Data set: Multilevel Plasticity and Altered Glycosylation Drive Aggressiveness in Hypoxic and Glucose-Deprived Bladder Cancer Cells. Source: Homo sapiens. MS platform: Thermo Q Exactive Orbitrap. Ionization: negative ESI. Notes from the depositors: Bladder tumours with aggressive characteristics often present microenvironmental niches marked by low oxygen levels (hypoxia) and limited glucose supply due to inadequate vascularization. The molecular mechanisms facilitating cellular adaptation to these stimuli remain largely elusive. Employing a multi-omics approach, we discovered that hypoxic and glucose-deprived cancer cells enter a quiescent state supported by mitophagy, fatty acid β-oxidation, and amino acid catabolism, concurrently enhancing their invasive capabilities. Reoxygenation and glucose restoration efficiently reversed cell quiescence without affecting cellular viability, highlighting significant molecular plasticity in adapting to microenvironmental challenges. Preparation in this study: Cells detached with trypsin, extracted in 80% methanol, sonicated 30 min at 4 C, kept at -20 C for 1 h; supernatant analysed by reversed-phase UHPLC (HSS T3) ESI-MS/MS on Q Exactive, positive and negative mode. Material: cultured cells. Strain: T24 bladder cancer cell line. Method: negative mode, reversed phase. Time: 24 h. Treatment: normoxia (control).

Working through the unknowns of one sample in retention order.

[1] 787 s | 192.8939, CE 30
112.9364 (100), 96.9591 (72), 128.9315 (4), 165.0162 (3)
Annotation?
Likely inorganic or metal-containing ion.

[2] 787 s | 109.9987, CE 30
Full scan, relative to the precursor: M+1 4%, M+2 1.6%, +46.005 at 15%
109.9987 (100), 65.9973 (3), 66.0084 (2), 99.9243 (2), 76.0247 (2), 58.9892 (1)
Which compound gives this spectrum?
Likely inorganic or metal-containing ion. A better scan would help confirm this.

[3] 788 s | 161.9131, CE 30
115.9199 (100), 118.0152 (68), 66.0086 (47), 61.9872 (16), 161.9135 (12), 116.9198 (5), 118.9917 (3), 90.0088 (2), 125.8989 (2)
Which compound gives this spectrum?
Likely inorganic or metal-containing ion.

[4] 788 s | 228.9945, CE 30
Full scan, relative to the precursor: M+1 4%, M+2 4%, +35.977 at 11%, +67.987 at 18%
112.9846 (100, C2F3O2-), 68.9946 (36, CF3-), 165.0241 (31), 164.9914 (21), 76.8861 (16), 62.9699 (15)
Best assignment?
Tentative composition C4H3F6O4-.

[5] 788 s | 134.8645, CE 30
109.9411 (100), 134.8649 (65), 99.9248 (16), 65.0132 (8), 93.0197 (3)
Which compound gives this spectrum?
Likely inorganic or metal-containing ion. The spectrum may be mixed.

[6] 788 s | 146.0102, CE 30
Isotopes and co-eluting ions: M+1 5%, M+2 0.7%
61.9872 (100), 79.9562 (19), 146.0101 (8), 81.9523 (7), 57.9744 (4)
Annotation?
Likely inorganic or metal-containing ion. A better scan would help confirm this.

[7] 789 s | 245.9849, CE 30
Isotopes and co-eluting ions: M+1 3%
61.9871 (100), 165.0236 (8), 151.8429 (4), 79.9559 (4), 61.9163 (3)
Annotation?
Likely inorganic or metal-containing ion.

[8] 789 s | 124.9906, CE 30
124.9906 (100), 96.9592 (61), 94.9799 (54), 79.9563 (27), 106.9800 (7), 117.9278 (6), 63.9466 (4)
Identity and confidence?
Likely inorganic or metal-containing ion.

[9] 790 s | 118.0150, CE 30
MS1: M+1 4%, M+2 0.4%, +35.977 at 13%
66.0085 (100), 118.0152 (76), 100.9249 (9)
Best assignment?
The ion is C3H4NO4-. A better scan would help confirm this.

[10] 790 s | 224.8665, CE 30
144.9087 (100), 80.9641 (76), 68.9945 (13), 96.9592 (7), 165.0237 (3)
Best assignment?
Likely inorganic or metal-containing ion.

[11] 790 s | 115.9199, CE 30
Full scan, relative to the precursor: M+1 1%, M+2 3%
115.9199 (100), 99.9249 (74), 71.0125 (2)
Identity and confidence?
Likely inorganic or metal-containing ion.

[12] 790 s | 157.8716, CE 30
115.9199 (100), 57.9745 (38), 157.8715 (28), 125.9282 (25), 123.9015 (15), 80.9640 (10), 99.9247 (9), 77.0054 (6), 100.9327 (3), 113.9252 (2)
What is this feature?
Likely inorganic or metal-containing ion. The spectrum may be mixed.

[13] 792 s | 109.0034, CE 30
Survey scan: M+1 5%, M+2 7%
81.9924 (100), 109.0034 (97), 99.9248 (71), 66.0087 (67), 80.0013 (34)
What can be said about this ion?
Likely inorganic or metal-containing ion. A better scan would help confirm this.

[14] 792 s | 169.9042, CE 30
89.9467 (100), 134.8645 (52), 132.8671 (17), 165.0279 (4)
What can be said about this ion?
Likely inorganic or metal-containing ion. The spectrum may be mixed.

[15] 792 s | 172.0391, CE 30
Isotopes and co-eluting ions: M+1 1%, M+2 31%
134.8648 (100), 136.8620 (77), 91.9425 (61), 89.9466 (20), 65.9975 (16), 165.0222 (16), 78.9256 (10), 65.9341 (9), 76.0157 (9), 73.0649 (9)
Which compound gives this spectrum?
Likely inorganic or metal-containing ion.

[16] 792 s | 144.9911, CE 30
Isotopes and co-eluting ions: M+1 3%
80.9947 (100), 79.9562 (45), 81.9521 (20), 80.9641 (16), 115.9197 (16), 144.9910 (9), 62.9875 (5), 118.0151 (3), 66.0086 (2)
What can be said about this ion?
Likely inorganic or metal-containing ion.

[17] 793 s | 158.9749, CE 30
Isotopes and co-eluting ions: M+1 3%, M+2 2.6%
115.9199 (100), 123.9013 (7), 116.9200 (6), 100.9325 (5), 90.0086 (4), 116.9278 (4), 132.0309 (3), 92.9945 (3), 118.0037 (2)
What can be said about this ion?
Likely inorganic or metal-containing ion.

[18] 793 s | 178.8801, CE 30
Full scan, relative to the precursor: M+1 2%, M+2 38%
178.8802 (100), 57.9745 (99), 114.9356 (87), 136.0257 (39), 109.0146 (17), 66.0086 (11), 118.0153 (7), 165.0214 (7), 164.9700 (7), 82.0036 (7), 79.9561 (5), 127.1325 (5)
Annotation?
Likely inorganic or metal-containing ion.

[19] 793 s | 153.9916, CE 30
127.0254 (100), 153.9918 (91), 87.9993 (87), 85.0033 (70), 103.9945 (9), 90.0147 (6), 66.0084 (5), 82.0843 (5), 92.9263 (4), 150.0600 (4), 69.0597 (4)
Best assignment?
Tentative composition C3H5ClNO4-. Another ion of the same compound would help confirm this. Much of the strong signal is not assigned to this ion. The spectrum may be mixed.

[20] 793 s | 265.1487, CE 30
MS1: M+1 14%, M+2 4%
265.1487 (100, precursor), 96.9591 (91, HO4S-), 165.0257 (12), 206.0651 (7), 121.8498 (6), 58.9744 (5)
Annotation?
C12H25O4S-; most likely C12H26O4S as [M-H]-. No structure assigned. Likely class: Organic sulfuric acids and derivatives.
Possible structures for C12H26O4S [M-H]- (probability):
30% Dodecyl sulfate, CCCCCCCCCCCCOS(=O)(=O)O
5% dodecan-4-yl hydrogen sulfate, CCCCCCCCC(CCC)OS(=O)(=O)O
4% dodecan-5-yl hydrogen sulfate, CCCCCCCC(CCCC)OS(=O)(=O)O
61% other

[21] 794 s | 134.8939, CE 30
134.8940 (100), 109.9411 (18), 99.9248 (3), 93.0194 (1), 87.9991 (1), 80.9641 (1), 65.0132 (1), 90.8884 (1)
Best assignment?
Likely inorganic or metal-containing ion.

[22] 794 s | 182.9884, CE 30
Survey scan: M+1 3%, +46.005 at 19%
112.9847 (100, C2F3O2- loss of CHF3), 68.9946 (58, CF3-)
What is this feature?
Tentative composition C3HF6O2-.

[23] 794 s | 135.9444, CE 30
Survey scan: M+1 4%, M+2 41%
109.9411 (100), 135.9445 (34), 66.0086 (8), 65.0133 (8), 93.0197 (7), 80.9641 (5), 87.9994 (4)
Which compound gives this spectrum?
Likely inorganic or metal-containing ion. A better scan would help confirm this.

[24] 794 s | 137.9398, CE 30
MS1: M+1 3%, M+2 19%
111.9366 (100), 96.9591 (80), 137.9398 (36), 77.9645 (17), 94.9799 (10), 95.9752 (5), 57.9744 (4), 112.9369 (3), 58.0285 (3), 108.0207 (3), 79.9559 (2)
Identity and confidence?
Likely inorganic or metal-containing ion.

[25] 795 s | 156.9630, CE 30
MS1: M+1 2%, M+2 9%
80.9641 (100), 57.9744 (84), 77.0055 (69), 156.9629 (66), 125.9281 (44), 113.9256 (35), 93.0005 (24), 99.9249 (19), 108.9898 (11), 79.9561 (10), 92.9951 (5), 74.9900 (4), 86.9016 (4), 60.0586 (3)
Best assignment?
Likely inorganic or metal-containing ion.

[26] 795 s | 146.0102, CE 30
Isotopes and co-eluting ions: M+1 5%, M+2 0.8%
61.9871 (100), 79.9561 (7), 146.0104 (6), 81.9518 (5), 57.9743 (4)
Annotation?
Likely inorganic or metal-containing ion. A better scan would help confirm this.

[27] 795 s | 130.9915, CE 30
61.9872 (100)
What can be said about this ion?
Likely inorganic or metal-containing ion. A better scan would help confirm this.

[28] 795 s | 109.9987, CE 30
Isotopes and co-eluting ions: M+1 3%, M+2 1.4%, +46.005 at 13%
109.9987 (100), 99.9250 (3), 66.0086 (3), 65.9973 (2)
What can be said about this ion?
Likely inorganic or metal-containing ion. A better scan would help confirm this.

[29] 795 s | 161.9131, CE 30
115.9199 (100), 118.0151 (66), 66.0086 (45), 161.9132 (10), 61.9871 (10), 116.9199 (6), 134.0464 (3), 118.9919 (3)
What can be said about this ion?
Likely inorganic or metal-containing ion.
